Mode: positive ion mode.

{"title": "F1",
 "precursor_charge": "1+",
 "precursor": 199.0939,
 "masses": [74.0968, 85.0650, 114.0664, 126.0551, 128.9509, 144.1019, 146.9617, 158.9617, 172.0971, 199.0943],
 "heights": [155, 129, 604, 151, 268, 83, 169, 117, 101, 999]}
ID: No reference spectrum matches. No confident formula. Small ions: 126.0551 C6H8NO2+, 85.0650 C5H9O+. It comes off at 28 s.

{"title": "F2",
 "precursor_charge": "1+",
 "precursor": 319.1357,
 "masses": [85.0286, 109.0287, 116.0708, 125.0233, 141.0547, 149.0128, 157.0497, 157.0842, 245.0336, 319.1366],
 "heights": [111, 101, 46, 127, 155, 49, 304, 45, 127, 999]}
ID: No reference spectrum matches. No confident formula. Mass differences fit C6H10O5 to 157.0842. Small ions: 116.0708 C5H10NO2+, 109.0287 C6H5O2+, 85.0286 C4H5O2+. It comes off at 34 s.

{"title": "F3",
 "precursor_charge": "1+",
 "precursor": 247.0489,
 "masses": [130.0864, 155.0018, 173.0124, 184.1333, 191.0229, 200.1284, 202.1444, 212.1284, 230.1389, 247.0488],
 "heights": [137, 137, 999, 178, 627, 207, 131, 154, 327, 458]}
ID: Likely metal adduct ion. It comes off at 30 s.

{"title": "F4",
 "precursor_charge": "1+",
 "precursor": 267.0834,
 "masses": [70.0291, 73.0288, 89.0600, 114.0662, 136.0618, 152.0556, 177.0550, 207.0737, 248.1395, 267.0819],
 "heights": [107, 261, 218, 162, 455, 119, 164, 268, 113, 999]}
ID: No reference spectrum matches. No confident formula. Small ions: 89.0600 C4H9O2+, 73.0288 C3H5O2+, 70.0291 C3H4NO+. Often a marker: 89.0600 (polyethylene glycol unit); isomers are possible. It comes off at 28 s.

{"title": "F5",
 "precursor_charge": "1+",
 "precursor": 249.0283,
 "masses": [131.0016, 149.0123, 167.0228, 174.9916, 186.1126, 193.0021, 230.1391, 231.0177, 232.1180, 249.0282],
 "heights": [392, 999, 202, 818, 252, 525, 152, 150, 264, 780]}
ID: Likely metal adduct ion. It comes off at 23 s.

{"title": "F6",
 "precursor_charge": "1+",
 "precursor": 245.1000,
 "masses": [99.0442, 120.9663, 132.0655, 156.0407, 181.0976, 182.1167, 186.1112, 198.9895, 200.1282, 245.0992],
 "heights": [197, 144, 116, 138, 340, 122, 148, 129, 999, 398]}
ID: Best ion formula, uncertain: C9H18NaO6+. A better scan would help confirm this. Much of the strong signal is not assigned to this ion. It comes off at 31 s.

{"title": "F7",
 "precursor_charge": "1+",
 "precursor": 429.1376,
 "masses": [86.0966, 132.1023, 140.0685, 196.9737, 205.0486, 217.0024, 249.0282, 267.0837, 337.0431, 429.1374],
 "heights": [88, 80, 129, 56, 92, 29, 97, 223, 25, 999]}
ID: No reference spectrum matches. No confident formula. Mass differences fit C6H10O5 to 267.0837. Small ions: 132.1023 C6H14NO2+, 86.0966 C5H12N+. Often a marker: 86.0966 (leucine or isoleucine immonium); isomers are possible. It comes off at 24 s.

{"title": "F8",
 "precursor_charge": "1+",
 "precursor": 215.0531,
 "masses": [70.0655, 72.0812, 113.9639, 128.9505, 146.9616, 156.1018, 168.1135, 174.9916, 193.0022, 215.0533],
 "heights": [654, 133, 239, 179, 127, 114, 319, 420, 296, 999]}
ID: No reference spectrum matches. No confident formula. It comes off at 26 s.

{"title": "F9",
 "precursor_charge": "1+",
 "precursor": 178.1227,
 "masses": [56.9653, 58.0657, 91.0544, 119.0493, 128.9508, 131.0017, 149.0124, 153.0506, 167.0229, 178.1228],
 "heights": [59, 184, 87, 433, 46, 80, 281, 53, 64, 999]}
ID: [M]+ of C11H16NO; a weak lead is trimethyl(phenacyl)azanium, C[N+](C)(C)CC(=O)c1ccccc1 or something close to it. It comes off at 30 s.
Peak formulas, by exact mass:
  m/z 58.0657 C3H8N+
  m/z 91.0544 C7H7+ (loss of C4H9NO)
  m/z 119.0493 C8H7O+ (loss of C3H9N)
  m/z 178.1228 C11H16NO+ (precursor)
Chance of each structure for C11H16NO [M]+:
  trimethyl(phenacyl)azanium, C[N+](C)(C)CC(=O)c1ccccc1: 0.25
  none of these: 0.75

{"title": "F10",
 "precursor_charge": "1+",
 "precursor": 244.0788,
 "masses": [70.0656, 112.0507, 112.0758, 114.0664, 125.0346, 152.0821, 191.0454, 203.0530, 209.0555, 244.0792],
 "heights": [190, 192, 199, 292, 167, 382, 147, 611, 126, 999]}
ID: Ion formula C8H15NNaO6+; adduct and structure open. A better scan would help confirm this. It comes off at 19 s.

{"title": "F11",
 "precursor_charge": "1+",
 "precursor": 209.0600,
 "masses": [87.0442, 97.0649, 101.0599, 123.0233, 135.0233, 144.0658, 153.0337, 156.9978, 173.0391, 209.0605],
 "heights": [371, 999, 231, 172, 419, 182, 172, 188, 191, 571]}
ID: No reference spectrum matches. Candidate ion formulas, none certain: C14H9O2+ 0.91. Mass differences fit 2 H2O to 173.0391. Small ions: 101.0599 C5H9O2+, 87.0442 C4H7O2+. It comes off at 22 s.

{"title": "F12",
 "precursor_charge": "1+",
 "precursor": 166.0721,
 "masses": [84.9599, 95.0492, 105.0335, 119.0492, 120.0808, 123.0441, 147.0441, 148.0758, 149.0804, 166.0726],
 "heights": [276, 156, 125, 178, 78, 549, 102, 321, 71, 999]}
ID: Best ion formula, uncertain: C6H8N5O+. This ion alone may not settle the call. It comes off at 22 s.

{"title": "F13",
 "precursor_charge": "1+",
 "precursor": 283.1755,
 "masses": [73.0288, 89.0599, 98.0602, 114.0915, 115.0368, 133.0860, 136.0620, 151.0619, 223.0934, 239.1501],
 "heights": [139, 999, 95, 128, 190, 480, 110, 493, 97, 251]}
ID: [M+H]+ of C12H26O7, probably Hexaethylene glycol, OCCOCCOCCOCCOCCOCCO. Likely class: Organooxygen compounds. A better scan would help confirm this. It comes off at 29 s.
Peak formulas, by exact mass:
  m/z 73.0288 C3H5O2+
  m/z 89.0599 C4H9O2+
  m/z 133.0860 C6H13O3+
  m/z 239.1501 C10H23O6+ (loss of C2H4O)
Chance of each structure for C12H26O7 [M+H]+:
  Hexaethylene glycol, OCCOCCOCCOCCOCCOCCO: 0.74
  none of these: 0.26

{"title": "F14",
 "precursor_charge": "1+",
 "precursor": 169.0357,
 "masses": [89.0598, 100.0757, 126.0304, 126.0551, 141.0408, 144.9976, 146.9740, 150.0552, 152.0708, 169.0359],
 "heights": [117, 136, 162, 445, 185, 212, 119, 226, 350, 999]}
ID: Ion formula C5H5N4O3+; adduct and structure open. A better scan would help confirm this. It comes off at 23 s.

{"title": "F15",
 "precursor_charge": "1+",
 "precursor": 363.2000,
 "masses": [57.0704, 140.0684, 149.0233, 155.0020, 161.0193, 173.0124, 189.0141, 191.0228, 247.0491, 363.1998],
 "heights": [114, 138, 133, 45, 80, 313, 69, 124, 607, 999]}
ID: Ion formula C16H28N4NaO4+; adduct and structure open. This ion alone may not settle the call. It comes off at 28 s.

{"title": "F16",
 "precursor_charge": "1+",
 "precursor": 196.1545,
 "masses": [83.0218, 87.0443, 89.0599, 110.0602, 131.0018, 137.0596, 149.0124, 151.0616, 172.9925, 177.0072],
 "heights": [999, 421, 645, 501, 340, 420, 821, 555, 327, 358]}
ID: Ion formula C8H22NO4+; adduct and structure open. It comes off at 25 s.

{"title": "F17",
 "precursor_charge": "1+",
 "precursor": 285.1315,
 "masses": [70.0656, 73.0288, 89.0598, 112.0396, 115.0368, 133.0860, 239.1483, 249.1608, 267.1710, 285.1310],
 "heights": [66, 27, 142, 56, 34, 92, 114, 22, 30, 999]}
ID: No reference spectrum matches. No confident formula. Small ions: 112.0396 C5H6NO2+, 89.0598 C4H9O2+, 73.0288 C3H5O2+, 70.0656 C4H8N+. Often a marker: 89.0598 (polyethylene glycol unit), 70.0656 (proline immonium); isomers are possible. It comes off at 33 s.

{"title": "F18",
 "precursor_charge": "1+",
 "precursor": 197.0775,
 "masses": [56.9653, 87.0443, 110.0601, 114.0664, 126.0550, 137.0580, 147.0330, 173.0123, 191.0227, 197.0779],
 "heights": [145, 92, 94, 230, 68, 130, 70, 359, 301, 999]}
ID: Best ion formula, uncertain: C8H14NaO4+. A better scan would help confirm this. It comes off at 29 s.

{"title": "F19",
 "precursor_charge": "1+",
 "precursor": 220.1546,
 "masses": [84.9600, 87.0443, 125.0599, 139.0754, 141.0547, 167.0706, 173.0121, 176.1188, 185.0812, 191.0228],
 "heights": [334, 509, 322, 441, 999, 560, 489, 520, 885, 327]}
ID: Best ion formula, uncertain: C10H22NO4+. Much of the strong signal is not assigned to this ion. It comes off at 32 s.

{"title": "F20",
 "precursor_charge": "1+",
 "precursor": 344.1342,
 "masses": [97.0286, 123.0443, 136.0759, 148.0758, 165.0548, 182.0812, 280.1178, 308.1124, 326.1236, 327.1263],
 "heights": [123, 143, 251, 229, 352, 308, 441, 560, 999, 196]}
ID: Likely N-Fructosyl tyrosine, O=C(O)C(Cc1ccc(O)cc1)NCC1(O)OC(CO)C(O)C1O or a close isomer (C15H21NO8, [M+H]+). Likely class: Carboxylic acids and derivatives. It comes off at 23 s.
Peak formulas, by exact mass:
  m/z 97.0286 C5H5O2+
  m/z 123.0443 C7H7O2+
  m/z 136.0759 C8H10NO+
  m/z 148.0758 C9H10NO+
  m/z 165.0548 C9H9O3+
  m/z 182.0812 C9H12NO3+
  m/z 280.1178 C14H18NO5+ (loss of CH2O2 + H2O)
  m/z 308.1124 C15H18NO6+ (loss of 2 H2O)
  m/z 326.1236 C15H20NO7+ (loss of H2O)
Chance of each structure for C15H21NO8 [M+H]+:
  N-(1-deoxy-fructopyranos-1-yl)-tyrosine betaine, O=C(O)C(Cc1ccc(O)cc1)NCC1(O)OCC(O)C(O)C1O: 0.18
  N-Fructosyl tyrosine, O=C(O)C(Cc1ccc(O)cc1)NCC1(O)OC(CO)C(O)C1O: 0.17
  O=C(O)C(Cc1ccc(O)cc1)NCC(=O)C(O)C(O)C(O)CO: 0.03
  none of these: 0.62

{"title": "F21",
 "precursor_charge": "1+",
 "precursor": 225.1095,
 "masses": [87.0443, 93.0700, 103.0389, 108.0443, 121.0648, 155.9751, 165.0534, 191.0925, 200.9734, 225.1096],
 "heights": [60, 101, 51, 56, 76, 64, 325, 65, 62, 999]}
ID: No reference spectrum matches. No confident formula. Small ions: 103.0389 C4H7O3+, 87.0443 C4H7O2+. It comes off at 31 s.

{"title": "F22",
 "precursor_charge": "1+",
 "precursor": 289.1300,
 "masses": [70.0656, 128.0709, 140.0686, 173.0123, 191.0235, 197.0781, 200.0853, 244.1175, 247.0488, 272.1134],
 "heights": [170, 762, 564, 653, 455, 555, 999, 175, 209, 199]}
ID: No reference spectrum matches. No confident formula. Small ions: 128.0709 C6H10NO2+, 70.0656 C4H8N+. Often a marker: 70.0656 (proline immonium); isomers are possible. It comes off at 28 s.

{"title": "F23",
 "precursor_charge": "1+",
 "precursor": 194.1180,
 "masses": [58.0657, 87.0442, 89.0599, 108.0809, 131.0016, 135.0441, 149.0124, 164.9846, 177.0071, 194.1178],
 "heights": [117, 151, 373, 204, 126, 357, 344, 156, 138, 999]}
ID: Best ion formula, uncertain: C11H16NO2+. It comes off at 30 s.
Peak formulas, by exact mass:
  m/z 58.0657 C3H8N+
  m/z 87.0442 C4H7O2+
  m/z 108.0809 C7H10N+ (loss of C4H6O2)
  m/z 135.0441 C8H7O2+ (loss of C3H9N)
  m/z 194.1178 C11H16NO2+ (precursor)

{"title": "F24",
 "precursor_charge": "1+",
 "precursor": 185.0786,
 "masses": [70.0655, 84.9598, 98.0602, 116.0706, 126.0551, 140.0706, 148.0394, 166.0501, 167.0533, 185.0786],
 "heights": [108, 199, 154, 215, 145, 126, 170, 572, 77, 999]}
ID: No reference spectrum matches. No confident formula. Small ions: 126.0551 C6H8NO2+, 116.0706 C5H10NO2+. It comes off at 27 s.

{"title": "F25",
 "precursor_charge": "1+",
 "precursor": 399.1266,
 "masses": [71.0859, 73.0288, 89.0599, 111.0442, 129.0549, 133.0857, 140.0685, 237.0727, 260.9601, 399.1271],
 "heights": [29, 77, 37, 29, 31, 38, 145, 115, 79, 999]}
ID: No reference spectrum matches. No confident formula. Mass differences fit C6H10O5 to 237.0727. Small ions: 129.0549 C6H9O3+, 111.0442 C6H7O2+, 89.0599 C4H9O2+, 73.0288 C3H5O2+, 71.0859 C5H11+. Often a marker: 89.0599 (polyethylene glycol unit); isomers are possible. It comes off at 26 s.

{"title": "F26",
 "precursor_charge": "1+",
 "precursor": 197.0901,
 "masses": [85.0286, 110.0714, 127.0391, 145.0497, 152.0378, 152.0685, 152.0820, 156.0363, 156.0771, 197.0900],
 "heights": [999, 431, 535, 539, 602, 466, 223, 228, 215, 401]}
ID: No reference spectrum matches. No confident formula. Mass differences fit CH3NO to 152.0685. Small ions: 85.0286 C4H5O2+. It comes off at 19 s.

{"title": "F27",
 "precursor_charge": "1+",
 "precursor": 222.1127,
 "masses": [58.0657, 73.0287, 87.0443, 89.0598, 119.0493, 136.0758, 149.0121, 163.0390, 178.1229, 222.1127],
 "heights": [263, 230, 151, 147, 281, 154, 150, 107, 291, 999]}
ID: Ion C12H16NO3+, likely [M+H]+ of C12H15NO3; structure open. It comes off at 26 s.
Peak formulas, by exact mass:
  m/z 58.0657 C3H8N+
  m/z 73.0287 C3H5O2+
  m/z 87.0443 C4H7O2+
  m/z 119.0493 C8H7O+
  m/z 136.0758 C8H10NO+ (loss of C4H6O2)
  m/z 163.0390 C9H7O3+ (loss of C3H9N)
  m/z 178.1229 C11H16NO+ (loss of CO2)
  m/z 222.1127 C12H16NO3+ (precursor)

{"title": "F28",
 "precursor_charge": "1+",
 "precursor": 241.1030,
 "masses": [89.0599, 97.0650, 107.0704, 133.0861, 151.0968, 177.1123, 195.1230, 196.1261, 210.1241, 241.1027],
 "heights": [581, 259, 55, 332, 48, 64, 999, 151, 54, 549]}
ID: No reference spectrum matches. No confident formula. Small ions: 133.0861 C6H13O3+, 107.0704 C4H11O3+, 97.0650 C6H9O+, 89.0599 C4H9O2+. Often a marker: 133.0861 (polyethylene glycol unit), 89.0599 (polyethylene glycol unit); isomers are possible. It comes off at 32 s.

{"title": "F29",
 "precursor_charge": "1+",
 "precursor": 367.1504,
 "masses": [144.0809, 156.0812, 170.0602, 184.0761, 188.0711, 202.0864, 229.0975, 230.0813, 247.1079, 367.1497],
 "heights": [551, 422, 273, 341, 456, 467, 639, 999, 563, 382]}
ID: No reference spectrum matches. Candidate ion formulas, none certain: C17H23N2O7+ 0.91. If right, neutral C17H22N2O7, [M+H]+. Under C17H23N2O7+: main product ions: 247.1079 C13H15N2O3+, 230.0813 C13H12NO3+, 229.0975 C13H13N2O2+, 202.0864 C12H12NO2+, 188.0711 C11H10NO2+, 184.0761 C12H10NO+, 170.0602 C11H8NO+, 156.0812 C11H10N+, 144.0809 C10H10N+. It comes off at 29 s.

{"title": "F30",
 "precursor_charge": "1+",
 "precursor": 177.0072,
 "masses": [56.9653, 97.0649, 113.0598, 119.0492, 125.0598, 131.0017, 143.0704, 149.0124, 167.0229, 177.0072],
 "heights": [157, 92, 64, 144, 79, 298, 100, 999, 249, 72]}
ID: Reads as calcium adduct ion (CaC4H9O5+). It comes off at 26 s.

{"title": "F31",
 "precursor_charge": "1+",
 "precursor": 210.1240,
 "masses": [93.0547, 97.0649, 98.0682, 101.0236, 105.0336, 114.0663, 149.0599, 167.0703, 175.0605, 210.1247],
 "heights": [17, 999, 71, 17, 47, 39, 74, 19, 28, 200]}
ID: Ion C10H16N3O2+, likely [M+H]+ of C10H15N3O2; structure open. It comes off at 26 s.
Peak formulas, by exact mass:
  m/z 97.0649 C6H9O+
  m/z 105.0336 C7H5O+
  m/z 149.0599 C9H9O2+ (loss of CH7N3)
  m/z 210.1247 C10H16N3O2+ (precursor)

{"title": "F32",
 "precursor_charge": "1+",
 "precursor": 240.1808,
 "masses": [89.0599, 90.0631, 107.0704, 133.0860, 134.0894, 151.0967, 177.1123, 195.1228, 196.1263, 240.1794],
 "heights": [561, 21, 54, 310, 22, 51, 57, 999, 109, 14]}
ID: [M+NH4]+ of C10H22O5, probably 3,6,9,12-Tetraoxatetradecan-1-ol, CCOCCOCCOCCOCCO. Likely class: Organooxygen compounds. It comes off at 34 s.
Peak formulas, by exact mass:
  m/z 89.0599 C4H9O2+
  m/z 107.0704 C4H11O3+
  m/z 151.0967 C6H15O4+ (loss of C4H11NO)
  m/z 177.1123 C8H17O4+ (loss of C2H9NO)
  m/z 195.1228 C8H19O5+ (loss of C2H7N)
  m/z 240.1794 C10H26NO5+ (precursor)
Chance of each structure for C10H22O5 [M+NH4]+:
  3,6,9,12-Tetraoxatetradecan-1-ol, CCOCCOCCOCCOCCO: 0.73
  none of these: 0.27

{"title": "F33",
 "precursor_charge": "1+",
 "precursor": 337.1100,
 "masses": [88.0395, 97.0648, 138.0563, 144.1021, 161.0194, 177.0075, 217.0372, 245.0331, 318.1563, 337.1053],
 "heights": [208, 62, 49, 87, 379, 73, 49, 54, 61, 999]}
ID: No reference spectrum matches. No confident formula. Small ions: 88.0395 C3H6NO2+. It comes off at 29 s.

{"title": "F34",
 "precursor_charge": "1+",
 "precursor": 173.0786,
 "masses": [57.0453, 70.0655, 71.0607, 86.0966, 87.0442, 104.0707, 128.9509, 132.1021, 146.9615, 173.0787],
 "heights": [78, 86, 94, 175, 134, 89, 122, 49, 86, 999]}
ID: Possibly a dimer of the ion at 87.0442. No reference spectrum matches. No confident formula. Small ions: 104.0707 C4H10NO2+, 71.0607 C3H7N2+, 70.0655 C4H8N+, 57.0453 C2H5N2+. Often a marker: 70.0655 (proline immonium); isomers are possible. It comes off at 25 s.

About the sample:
Organism: Homo sapiens
Mass spectrometer: Q Exactive
Method: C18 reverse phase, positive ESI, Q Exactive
Extract: ethanol-water (9:1)
Material: feces
Time: day 2
Accession: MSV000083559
